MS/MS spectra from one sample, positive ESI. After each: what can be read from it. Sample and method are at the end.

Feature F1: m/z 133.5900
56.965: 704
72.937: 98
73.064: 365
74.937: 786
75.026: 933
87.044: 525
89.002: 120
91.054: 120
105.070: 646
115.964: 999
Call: Unknown. Eluted at 276 s.

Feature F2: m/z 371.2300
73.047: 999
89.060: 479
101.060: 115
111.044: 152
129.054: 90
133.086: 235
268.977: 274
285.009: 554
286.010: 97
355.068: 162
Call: Likely siloxane background ion. (p = 0.95). Eluted at 280 s.

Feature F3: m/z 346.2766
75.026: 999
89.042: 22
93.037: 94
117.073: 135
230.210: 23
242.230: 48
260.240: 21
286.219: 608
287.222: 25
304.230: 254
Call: Formula candidates: C19H40NO2S+ (80% of fragment height). Precursor loses C3H6 to 304.230. Eluted at 281 s.

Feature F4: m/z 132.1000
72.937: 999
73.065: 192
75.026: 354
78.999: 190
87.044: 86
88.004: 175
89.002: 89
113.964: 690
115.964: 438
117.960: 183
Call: Low-mass fragments fit 87.044 C4H7O2+. Eluted at 276 s.

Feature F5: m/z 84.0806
55.054: 67 (C4H7+ (CH3N lost))
56.050: 74 (C3H6N+ (C2H4 lost))
56.965: 67
67.017: 103
67.054: 88 (C5H7+ (NH3 lost))
75.897: 47
84.081: 999 (C5H10N+ precursor)
Call: The ion is C5H10N+. (p = 1.00). Eluted at 277 s.

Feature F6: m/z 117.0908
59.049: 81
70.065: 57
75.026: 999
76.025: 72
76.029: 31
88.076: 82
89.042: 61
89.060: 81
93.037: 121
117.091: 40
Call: Best ion formula, uncertain: C6H13O2+. Another ion of the same compound would help confirm this. Some main peaks are unassigned, so the spectrum may be mixed. Eluted at 280 s.

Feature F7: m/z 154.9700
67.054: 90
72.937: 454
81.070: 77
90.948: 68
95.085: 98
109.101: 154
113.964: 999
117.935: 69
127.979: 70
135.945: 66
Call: Likely inorganic or metal-containing ion. (p = 0.80). Eluted at 278 s.

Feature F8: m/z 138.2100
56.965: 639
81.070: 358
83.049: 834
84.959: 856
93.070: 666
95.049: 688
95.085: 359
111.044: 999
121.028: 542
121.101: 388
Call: No annotation. Eluted at 276 s.

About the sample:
The study covers: Bacteria, Fungi
MS platform: Q Exactive Plus
Method: reverse phase LC-MS/MS, Q Exactive Plus
Material: wood shavings extract
Extract: 50% methanol soak
Dataset: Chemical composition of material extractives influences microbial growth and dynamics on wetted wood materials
Tags: metabolomics, built environment, wood
